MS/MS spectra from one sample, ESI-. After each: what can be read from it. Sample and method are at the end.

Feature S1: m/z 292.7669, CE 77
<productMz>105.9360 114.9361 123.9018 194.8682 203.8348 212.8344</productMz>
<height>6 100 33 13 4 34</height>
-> Reads as inorganic or metal-containing ion. Confidence 0.80. Elutes at 9.9 min.

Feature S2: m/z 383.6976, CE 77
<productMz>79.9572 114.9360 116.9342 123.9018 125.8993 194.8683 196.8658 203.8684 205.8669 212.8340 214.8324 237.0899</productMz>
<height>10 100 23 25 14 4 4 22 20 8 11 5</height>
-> Reads as inorganic or metal-containing ion. Confidence 0.80. Elutes at 9.9 min.

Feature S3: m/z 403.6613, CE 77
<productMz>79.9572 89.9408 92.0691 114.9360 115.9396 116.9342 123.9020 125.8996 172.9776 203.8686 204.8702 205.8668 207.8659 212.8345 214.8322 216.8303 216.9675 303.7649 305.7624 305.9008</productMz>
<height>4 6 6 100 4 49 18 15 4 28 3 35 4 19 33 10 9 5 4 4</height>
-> Reads as inorganic or metal-containing ion. Confidence 0.80. Elutes at 9.9 min.

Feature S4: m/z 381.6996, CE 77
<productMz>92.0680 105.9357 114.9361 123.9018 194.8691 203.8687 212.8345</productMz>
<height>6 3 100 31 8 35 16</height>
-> Reads as inorganic or metal-containing ion. Confidence 0.80. Elutes at 10.0 min.

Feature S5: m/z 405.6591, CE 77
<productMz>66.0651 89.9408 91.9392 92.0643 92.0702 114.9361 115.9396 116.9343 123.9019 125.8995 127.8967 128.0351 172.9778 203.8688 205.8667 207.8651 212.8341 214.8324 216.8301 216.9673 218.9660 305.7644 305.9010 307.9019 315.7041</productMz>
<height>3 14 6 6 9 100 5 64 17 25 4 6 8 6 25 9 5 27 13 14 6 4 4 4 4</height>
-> Reads as inorganic or metal-containing ion. Confidence 0.80. Elutes at 10.0 min.

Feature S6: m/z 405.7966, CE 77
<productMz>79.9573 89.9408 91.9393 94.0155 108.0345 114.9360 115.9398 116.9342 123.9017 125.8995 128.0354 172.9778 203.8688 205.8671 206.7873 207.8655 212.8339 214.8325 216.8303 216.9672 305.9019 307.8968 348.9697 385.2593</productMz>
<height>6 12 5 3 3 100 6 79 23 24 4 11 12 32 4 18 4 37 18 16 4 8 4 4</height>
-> Reads as inorganic or metal-containing ion. Confidence 0.80. The spectrum may be mixed. Elutes at 10.0 min.

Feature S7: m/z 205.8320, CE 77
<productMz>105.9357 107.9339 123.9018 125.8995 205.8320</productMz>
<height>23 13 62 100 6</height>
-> Reads as inorganic or metal-containing ion. Confidence 0.80. Elutes at 10.0 min.

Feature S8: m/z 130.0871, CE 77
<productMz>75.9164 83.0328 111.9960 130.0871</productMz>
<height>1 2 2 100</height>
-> Likely formula C6H13NO2 ([M-H]-, ion C6H12NO2-). Elutes at 10.0 min.

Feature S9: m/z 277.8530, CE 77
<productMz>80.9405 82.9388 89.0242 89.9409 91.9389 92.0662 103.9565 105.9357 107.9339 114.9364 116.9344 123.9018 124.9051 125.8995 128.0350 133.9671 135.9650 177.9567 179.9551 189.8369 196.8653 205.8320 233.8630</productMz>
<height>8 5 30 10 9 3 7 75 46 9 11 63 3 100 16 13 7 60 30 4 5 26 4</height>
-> Reads as inorganic or metal-containing ion. Confidence 0.80. Elutes at 10.0 min.

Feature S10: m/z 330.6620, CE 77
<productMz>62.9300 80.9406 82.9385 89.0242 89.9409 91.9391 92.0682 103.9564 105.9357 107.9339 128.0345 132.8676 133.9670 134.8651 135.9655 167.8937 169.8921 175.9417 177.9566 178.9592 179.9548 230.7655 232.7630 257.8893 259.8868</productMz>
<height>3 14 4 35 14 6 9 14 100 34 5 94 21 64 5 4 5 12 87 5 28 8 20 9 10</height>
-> Reads as inorganic or metal-containing ion. Confidence 0.80. The spectrum may be mixed. Elutes at 10.0 min.

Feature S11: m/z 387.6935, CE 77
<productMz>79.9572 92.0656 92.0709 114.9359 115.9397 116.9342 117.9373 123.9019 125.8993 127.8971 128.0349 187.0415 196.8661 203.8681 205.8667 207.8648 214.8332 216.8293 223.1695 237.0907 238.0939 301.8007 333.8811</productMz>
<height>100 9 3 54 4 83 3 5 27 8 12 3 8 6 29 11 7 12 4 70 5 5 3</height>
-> Reads as inorganic or metal-containing ion. Confidence 0.80. Elutes at 10.0 min.

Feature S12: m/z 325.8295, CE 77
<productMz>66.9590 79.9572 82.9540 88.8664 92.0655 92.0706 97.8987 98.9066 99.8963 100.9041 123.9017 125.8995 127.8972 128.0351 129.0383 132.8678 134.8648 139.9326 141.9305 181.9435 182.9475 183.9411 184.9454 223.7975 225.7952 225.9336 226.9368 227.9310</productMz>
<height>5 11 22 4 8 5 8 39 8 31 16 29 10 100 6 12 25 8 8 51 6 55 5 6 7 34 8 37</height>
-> Reads as inorganic or metal-containing ion. Confidence 0.80. Elutes at 10.0 min.

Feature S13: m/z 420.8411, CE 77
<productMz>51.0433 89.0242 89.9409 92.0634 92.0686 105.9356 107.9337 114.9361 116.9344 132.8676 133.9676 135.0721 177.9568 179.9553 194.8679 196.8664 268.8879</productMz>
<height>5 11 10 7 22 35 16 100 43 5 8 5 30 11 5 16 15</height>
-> Reads as inorganic or metal-containing ion. Confidence 0.80. Elutes at 10.0 min.

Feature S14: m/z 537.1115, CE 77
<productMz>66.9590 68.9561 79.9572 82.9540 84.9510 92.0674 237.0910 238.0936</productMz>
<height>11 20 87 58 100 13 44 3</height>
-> Reads as inorganic or metal-containing ion. Confidence 0.80. Elutes at 10.0 min.

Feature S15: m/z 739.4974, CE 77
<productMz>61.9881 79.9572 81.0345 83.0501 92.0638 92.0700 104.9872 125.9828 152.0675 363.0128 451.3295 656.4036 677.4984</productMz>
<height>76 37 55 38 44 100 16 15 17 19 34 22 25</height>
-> Unknown. Elutes at 10.0 min.

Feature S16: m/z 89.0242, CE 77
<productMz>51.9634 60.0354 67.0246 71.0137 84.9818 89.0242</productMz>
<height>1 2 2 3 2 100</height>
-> Likely formula C3H6O3 ([M-H]-, ion C3H5O3-). Elutes at 10.1 min.

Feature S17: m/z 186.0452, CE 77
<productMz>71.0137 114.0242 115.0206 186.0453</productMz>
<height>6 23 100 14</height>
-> Not annotated. Elutes at 10.1 min.

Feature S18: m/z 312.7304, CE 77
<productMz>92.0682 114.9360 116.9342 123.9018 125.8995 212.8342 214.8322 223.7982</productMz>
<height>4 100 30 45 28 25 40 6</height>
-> Reads as inorganic or metal-containing ion. Confidence 0.80. Elutes at 10.1 min.

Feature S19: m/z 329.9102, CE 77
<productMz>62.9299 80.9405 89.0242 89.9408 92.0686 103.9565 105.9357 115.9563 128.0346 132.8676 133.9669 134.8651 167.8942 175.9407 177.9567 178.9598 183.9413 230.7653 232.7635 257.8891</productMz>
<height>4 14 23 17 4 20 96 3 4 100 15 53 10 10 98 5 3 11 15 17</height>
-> Reads as inorganic or metal-containing ion. Confidence 0.80. Elutes at 10.1 min.

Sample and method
Instrument: Thermo Q Exactive Orbitrap
Run type: pooled QC
Method: MS/MS negative mode
Sample metadata: material: Cultured cells; chromatography: HILIC; SeQuant ZIC-pHILIC (150 x 4.2 mm, 5 um)
Project: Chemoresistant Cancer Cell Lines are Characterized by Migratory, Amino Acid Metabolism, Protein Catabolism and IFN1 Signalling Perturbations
